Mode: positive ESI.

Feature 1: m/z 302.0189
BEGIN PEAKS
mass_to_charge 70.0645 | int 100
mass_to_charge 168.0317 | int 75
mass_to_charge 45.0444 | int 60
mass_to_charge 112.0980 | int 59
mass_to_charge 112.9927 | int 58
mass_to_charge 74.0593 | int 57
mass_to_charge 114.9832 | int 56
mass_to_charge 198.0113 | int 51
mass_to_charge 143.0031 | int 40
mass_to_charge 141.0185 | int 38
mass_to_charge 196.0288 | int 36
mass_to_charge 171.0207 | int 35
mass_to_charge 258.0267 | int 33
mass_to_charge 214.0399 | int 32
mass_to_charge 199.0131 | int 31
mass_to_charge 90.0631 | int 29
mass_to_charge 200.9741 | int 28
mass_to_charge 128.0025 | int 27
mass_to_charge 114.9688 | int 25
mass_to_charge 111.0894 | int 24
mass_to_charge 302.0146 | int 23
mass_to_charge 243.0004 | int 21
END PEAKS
Fragments with one fitting formula: 141.0185 C6H5O4+, 74.0593 C3H8NO+, 70.0645 C4H8N+. Possible markers: 70.0645 (proline immonium). Observed at 24.0 min.

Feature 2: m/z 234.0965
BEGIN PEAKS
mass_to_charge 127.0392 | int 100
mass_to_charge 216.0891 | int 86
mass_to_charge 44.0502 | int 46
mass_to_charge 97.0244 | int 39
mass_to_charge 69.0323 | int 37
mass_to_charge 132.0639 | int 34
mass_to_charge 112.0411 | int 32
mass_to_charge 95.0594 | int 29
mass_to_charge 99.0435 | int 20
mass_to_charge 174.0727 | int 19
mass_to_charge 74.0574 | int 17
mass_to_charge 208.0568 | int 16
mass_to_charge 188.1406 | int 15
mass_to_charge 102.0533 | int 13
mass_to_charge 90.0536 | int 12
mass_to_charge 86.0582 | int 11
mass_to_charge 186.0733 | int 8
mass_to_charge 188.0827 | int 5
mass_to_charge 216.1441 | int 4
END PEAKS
Best ion formula, uncertain: C9H16NO6+. Observed at 24.0 min.

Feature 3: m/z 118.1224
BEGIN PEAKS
mass_to_charge 59.0732 | int 100
mass_to_charge 58.0657 | int 78 | annotation C3H8N+
mass_to_charge 44.0499 | int 20 | annotation C2H6N+
mass_to_charge 45.0347 | int 15
mass_to_charge 100.1118 | int 12 | annotation C6H14N+
mass_to_charge 72.0810 | int 12 | annotation C4H10N+
mass_to_charge 74.0967 | int 7 | annotation C4H12N+
mass_to_charge 118.1224 | int 3 | annotation C6H16NO+ precursor
END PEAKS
Likely N,N-Diethylethanolamine, CCN(CC)CCO (C6H15NO, [M+H]+). Likely class: Organonitrogen compounds. Observed at 24.1 min.
Candidates for C6H15NO [M+H]+, with the chance of each: N,N-Diethylethanolamine, CCN(CC)CCO: 80%; something else: 20%

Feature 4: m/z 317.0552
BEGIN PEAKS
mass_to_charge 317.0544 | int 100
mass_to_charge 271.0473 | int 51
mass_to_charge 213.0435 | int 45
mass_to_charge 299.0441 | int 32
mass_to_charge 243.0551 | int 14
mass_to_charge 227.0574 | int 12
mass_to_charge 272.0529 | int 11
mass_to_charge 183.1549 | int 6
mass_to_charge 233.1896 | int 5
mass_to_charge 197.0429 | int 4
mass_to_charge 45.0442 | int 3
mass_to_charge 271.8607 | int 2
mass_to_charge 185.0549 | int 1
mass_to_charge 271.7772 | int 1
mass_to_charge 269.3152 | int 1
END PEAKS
Precursor loses H2O to 299.0441, C2H2O3 to 243.0551. Observed at 24.2 min.

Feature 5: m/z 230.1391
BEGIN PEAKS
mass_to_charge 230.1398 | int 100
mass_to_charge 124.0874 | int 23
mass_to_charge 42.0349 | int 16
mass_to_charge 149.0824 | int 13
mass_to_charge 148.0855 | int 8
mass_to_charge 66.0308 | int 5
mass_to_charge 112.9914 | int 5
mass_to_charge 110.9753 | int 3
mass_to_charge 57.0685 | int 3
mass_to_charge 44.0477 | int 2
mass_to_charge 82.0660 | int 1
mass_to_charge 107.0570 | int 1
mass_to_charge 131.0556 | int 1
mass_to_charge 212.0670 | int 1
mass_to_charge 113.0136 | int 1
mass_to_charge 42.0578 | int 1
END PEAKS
Best ion formula, uncertain: C12H16N5+. This spectrum alone may not be enough to confirm it. Observed at 24.2 min.

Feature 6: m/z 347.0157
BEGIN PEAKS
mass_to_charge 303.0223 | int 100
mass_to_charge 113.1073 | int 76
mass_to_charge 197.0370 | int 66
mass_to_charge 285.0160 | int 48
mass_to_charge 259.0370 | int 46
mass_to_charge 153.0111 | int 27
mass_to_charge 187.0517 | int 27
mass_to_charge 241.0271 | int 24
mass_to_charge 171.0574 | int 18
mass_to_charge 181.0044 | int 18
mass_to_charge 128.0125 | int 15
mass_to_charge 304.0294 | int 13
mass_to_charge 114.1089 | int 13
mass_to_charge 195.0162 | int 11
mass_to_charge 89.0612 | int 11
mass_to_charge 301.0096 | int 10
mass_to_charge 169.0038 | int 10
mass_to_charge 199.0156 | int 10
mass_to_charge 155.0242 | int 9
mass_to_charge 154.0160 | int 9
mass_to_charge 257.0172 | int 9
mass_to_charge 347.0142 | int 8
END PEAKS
Precursor loses CH2O2 to 301.0096. Fragments with one fitting formula: 113.1073 C6H13N2+. Observed at 24.3 min.

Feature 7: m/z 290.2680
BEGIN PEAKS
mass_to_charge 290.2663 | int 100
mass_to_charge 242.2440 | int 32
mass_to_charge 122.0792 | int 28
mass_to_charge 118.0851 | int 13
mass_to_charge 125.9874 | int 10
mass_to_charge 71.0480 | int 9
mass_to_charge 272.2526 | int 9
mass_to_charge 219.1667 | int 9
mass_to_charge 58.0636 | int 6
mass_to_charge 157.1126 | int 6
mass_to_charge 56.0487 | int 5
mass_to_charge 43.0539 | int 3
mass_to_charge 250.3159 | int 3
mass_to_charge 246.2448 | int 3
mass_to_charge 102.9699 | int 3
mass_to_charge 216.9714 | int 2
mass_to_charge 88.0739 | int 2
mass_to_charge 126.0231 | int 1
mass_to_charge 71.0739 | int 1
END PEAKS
Ion C16H36NO3+, likely [M+H]+ of C16H35NO3; structure open. Observed at 24.4 min.

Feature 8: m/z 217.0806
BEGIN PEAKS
mass_to_charge 102.0552 | int 100 | annotation C4H8NO2+
mass_to_charge 56.0505 | int 59
mass_to_charge 58.0652 | int 31 | annotation C3H8N+
mass_to_charge 189.0851 | int 18
mass_to_charge 103.0594 | int 13
mass_to_charge 82.0648 | int 12 | annotation C5H8N+
mass_to_charge 60.0447 | int 11 | annotation C2H6NO+
mass_to_charge 143.0781 | int 10
mass_to_charge 145.0932 | int 8
mass_to_charge 99.0911 | int 8 | annotation C5H11N2+
mass_to_charge 70.0642 | int 6 | annotation C4H8N+
mass_to_charge 84.0784 | int 4
mass_to_charge 171.0770 | int 3
mass_to_charge 74.0599 | int 3
END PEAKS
Ion C8H13N2O5+, likely [M+H]+ of C8H12N2O5; structure open. Observed at 24.5 min.
Candidates, with the chance of each: 2-[4-(carboxymethyl)-3-oxopiperazin-1-yl]acetic acid, O=C(O)CN1CCN(CC(=O)O)C(=O)C1 as [M+H]+: 29%; Ethylenediaminetriacetic acid, O=C(O)CNCCN(CC(=O)O)CC(=O)O as [M+H-H2O]+: 18%; something else: 53%

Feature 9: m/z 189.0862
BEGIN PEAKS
mass_to_charge 56.0497 | int 100 | annotation C3H6N+
mass_to_charge 102.0554 | int 65 | annotation C4H8NO2+
mass_to_charge 58.0654 | int 20 | annotation C3H8N+
mass_to_charge 112.0597 | int 10
mass_to_charge 88.0768 | int 8
mass_to_charge 130.0727 | int 7
mass_to_charge 70.0646 | int 7 | annotation C4H8N+
mass_to_charge 74.0601 | int 7 | annotation C3H8NO+
mass_to_charge 143.0789 | int 6
mass_to_charge 84.0678 | int 4
mass_to_charge 147.0816 | int 4
mass_to_charge 107.0585 | int 3
mass_to_charge 171.0947 | int 3
mass_to_charge 114.0496 | int 3
mass_to_charge 131.0788 | int 3
END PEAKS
Ion C7H13N2O4+, likely [M+H]+ of C7H12N2O4; structure open. Likely class: Carboxylic acids and derivatives. Observed at 24.5 min.
Candidates for C7H12N2O4 [M+H]+, with the chance of each: 2-[3-(carboxymethyl)imidazolidin-1-yl]acetic acid, O=C(O)CN1CCN(CC(=O)O)C1: 36%; something else: 64%

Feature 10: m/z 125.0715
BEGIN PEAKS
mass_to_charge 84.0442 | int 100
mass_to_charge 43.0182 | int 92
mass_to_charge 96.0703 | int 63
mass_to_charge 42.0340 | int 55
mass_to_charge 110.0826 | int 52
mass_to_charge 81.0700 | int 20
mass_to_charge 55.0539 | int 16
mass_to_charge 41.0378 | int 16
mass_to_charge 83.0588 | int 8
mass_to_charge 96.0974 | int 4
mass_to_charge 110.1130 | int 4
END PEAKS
Fragments with one fitting formula: 84.0442 C4H6NO+, 81.0700 C6H9+, 55.0539 C4H7+, 43.0182 C2H3O+, 42.0340 C2H4N+, 41.0378 C3H5+. Possible markers: 84.0442 (glutamate or glutamine fragment). Observed at 24.5 min.

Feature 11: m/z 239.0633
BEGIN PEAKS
mass_to_charge 45.0341 | int 100 | annotation C2H5O+
mass_to_charge 89.0597 | int 46 | annotation C4H9O2+
mass_to_charge 43.0180 | int 3
mass_to_charge 95.0844 | int 3
mass_to_charge 96.0878 | int 3
END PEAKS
Ion C8H12N2NaO5+, likely [M+Na]+ of C8H12N2O5; structure open. Likely class: Carboxylic acids and derivatives. Another ion of the same compound would help confirm this. Observed at 24.6 min.

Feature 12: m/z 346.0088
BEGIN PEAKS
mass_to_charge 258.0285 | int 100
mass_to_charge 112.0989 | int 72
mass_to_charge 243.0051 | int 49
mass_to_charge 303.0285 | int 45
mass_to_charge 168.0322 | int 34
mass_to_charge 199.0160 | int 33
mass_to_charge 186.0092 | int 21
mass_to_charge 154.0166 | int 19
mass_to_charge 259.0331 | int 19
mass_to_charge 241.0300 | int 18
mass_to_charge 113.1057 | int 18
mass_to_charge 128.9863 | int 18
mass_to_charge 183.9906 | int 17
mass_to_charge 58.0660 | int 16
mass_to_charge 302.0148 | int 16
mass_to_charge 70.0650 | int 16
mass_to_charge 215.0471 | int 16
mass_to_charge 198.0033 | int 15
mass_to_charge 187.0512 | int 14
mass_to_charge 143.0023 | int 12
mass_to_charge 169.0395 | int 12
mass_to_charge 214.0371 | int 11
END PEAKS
Fragments with one fitting formula: 70.0650 C4H8N+, 58.0660 C3H8N+. Possible markers: 70.0650 (proline immonium). Observed at 24.6 min.

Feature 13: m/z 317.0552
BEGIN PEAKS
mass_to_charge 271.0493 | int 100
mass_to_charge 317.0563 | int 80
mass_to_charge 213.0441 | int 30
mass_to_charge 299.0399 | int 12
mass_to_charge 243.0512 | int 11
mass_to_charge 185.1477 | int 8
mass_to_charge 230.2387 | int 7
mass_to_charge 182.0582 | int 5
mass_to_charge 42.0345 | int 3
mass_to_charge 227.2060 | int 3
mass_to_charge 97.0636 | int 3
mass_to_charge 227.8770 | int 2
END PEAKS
Precursor loses CH2O2 to 271.0493. Tentative formulas, best first: C10H13N4O6S+ 0.14. Observed at 24.7 min.

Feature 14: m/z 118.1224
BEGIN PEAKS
mass_to_charge 59.0733 | int 100
mass_to_charge 58.0652 | int 98 | annotation C3H8N+
mass_to_charge 44.0500 | int 21 | annotation C2H6N+
mass_to_charge 72.0808 | int 11 | annotation C4H10N+
mass_to_charge 45.0343 | int 9 | annotation C2H5O+
mass_to_charge 118.1226 | int 8 | annotation C6H16NO+ precursor
mass_to_charge 74.0964 | int 7 | annotation C4H12N+
mass_to_charge 100.1116 | int 6 | annotation C6H14N+
mass_to_charge 70.0641 | int 3
mass_to_charge 46.0657 | int 3
mass_to_charge 64.0186 | int 3
mass_to_charge 74.0599 | int 2
END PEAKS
Likely N,N-Diethylethanolamine, CCN(CC)CCO (C6H15NO, [M+H]+). Observed at 24.8 min.
Candidates for C6H15NO [M+H]+, with the chance of each: N,N-Diethylethanolamine, CCN(CC)CCO: 80%; something else: 20%

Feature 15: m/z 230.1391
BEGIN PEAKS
mass_to_charge 230.1399 | int 100 | annotation C12H16N5+ precursor
mass_to_charge 124.0873 | int 38 | annotation C6H10N3+
mass_to_charge 57.0700 | int 21 | annotation C4H9+
mass_to_charge 148.0883 | int 10
mass_to_charge 212.2384 | int 7
mass_to_charge 82.9449 | int 5
mass_to_charge 107.0628 | int 3
mass_to_charge 44.0494 | int 3 | annotation C2H6N+
mass_to_charge 147.0895 | int 2
mass_to_charge 213.1060 | int 2
mass_to_charge 149.0825 | int 1
mass_to_charge 110.9383 | int 1
END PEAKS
Best ion formula, uncertain: C12H16N5+. Observed at 24.8 min.

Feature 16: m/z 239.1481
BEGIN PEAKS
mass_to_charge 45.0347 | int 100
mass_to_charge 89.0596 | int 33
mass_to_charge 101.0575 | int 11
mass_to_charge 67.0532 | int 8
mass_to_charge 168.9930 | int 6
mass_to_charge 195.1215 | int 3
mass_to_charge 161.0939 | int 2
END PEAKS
Best ion formula, uncertain: C10H23O6+. This spectrum alone may not be enough to confirm it. Observed at 24.9 min.

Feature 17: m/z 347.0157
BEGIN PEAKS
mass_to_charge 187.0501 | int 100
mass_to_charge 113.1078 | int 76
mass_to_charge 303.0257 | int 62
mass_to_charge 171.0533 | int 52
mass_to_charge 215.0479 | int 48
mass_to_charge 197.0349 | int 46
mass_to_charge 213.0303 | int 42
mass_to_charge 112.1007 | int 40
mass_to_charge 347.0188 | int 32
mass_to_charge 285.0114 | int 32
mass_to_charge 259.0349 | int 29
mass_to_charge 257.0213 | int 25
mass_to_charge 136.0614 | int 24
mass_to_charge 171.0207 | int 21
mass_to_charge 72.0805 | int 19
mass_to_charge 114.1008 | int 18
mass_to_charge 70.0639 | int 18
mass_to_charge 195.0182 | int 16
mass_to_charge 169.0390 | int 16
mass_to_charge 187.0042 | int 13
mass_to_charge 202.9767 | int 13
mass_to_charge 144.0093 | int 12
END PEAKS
Precursor loses CO2 to 303.0257. Fragments with one fitting formula: 113.1078 C6H13N2+, 72.0805 C4H10N+. Observed at 24.9 min.

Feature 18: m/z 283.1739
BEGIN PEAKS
mass_to_charge 45.0343 | int 100 | annotation C2H5O+
mass_to_charge 177.0874 | int 80
mass_to_charge 89.0592 | int 57 | annotation C4H9O2+
mass_to_charge 62.9826 | int 22
mass_to_charge 185.0777 | int 21
mass_to_charge 123.1170 | int 16 | annotation C9H15+
mass_to_charge 238.1869 | int 10
mass_to_charge 126.9709 | int 8
mass_to_charge 87.0424 | int 8
mass_to_charge 189.1280 | int 7
mass_to_charge 135.1148 | int 7
mass_to_charge 69.0736 | int 4
mass_to_charge 101.0557 | int 3
mass_to_charge 177.1398 | int 3
mass_to_charge 179.1140 | int 3
END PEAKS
Tentatively Hexaethylene glycol, OCCOCCOCCOCCOCCOCCO (C12H26O7, [M+H]+). This spectrum alone may not be enough to confirm it. Observed at 24.9 min.
Candidates for C12H26O7 [M+H]+, with the chance of each: Hexaethylene glycol, OCCOCCOCCOCCOCCOCCO: 57%; something else: 43%

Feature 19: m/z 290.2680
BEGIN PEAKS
mass_to_charge 290.2701 | int 100 | annotation C16H36NO3+ precursor
mass_to_charge 242.2464 | int 99 | annotation C15H32NO+
mass_to_charge 74.0595 | int 41 | annotation C3H8NO+
mass_to_charge 56.0494 | int 25 | annotation C3H6N+
mass_to_charge 58.0652 | int 24 | annotation C3H8N+
mass_to_charge 43.0540 | int 21 | annotation C3H7+
mass_to_charge 101.0709 | int 19
mass_to_charge 71.0849 | int 17 | annotation C5H11+
mass_to_charge 122.0818 | int 16 | annotation C4H12NO3+
mass_to_charge 136.0734 | int 12
mass_to_charge 60.0442 | int 11 | annotation C2H6NO+
mass_to_charge 57.0705 | int 10 | annotation C4H9+
mass_to_charge 248.1326 | int 9
mass_to_charge 210.2190 | int 9
mass_to_charge 272.2603 | int 9
mass_to_charge 81.0337 | int 8 | annotation C5H5O+
mass_to_charge 125.9869 | int 8
mass_to_charge 111.0453 | int 7
mass_to_charge 211.1134 | int 7
mass_to_charge 82.9456 | int 7
mass_to_charge 124.0733 | int 6
mass_to_charge 273.1008 | int 5
END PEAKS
[M+H]+ of C16H35NO3; a weak lead is N,N-bis(2-hydroxyethyl)dodecan-1-amine oxide, CCCCCCCCCCCC[N+]([O-])(CCO)CCO or something close to it. Observed at 25.0 min.
Candidates for C16H35NO3 [M+H]+, with the chance of each: N,N-bis(2-hydroxyethyl)dodecan-1-amine oxide, CCCCCCCCCCCC[N+]([O-])(CCO)CCO: 62%; something else: 38%

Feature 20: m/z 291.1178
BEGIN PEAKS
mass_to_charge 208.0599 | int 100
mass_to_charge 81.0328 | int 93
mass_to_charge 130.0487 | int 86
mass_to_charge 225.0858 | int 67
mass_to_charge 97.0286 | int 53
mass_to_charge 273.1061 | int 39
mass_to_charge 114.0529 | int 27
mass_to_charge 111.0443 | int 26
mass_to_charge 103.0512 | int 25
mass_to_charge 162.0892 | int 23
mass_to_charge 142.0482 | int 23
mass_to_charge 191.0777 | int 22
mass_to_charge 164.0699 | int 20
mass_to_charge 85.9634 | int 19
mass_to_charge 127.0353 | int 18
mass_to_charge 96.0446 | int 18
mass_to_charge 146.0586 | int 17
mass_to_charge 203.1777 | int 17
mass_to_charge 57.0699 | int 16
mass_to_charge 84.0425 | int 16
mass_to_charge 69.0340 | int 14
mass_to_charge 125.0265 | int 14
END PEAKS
Precursor loses H2O to 273.1061. Fragments with one fitting formula: 111.0443 C6H7O2+, 97.0286 C5H5O2+, 96.0446 C5H6NO+, 69.0340 C4H5O+, 57.0699 C4H9+. Observed at 25.1 min.

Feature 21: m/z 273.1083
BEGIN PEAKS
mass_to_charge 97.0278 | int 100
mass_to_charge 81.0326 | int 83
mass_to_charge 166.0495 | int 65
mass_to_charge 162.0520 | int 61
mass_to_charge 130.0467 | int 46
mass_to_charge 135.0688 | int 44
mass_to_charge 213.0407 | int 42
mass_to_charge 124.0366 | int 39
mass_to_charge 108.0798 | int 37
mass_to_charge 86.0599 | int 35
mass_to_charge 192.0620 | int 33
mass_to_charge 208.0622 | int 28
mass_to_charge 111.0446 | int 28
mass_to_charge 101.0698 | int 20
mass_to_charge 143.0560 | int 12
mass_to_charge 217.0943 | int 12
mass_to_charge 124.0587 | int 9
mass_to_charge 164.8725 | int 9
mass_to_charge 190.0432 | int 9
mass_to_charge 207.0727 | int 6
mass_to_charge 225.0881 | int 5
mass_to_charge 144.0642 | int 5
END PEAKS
Fragments with one fitting formula: 111.0446 C6H7O2+, 108.0798 C7H10N+, 101.0698 C4H9N2O+, 86.0599 C4H8NO+. Observed at 25.1 min.

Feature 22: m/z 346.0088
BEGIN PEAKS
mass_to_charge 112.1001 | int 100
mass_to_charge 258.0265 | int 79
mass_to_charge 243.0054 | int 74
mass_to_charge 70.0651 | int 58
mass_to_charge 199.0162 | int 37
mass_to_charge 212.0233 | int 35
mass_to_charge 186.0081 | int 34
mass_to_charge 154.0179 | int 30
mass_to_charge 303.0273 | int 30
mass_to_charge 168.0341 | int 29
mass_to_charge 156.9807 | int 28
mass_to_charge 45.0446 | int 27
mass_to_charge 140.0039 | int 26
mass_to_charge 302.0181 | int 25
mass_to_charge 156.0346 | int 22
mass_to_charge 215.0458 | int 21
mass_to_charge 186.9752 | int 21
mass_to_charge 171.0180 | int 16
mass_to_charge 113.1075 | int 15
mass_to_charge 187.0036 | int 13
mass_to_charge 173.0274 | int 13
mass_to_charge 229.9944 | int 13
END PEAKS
Precursor loses CO2 to 302.0181. Fragments with one fitting formula: 113.1075 C6H13N2+, 70.0651 C4H8N+. Possible markers: 70.0651 (proline immonium). Observed at 25.2 min.

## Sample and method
Sample origin: Homo sapiens
Acquired on: 6545 Q-TOF LC/MS
Study: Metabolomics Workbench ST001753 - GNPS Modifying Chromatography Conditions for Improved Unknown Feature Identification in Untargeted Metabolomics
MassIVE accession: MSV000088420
